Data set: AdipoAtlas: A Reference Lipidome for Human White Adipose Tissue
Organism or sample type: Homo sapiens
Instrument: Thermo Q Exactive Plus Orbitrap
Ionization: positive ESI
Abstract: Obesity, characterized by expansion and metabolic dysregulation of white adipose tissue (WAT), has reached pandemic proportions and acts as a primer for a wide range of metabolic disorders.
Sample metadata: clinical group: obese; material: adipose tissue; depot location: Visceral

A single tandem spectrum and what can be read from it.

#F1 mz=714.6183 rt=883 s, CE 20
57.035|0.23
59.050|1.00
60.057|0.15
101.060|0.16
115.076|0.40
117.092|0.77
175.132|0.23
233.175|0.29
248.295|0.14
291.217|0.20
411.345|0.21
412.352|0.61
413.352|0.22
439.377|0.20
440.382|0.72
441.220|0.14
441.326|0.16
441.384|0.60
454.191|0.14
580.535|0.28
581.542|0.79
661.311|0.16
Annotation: Best ion formula, uncertain: C47H81NNaO2+. This ion alone may not settle the call. (p = 0.68).
Annotated peaks: 57.035: C3H5O+; 59.050: C3H7O+; 101.060: C5H9O2+; 115.076: C6H11O2+; 117.092: C6H13O2+; 412.352: C26H47NNaO+; 440.382: C28H51NNaO+
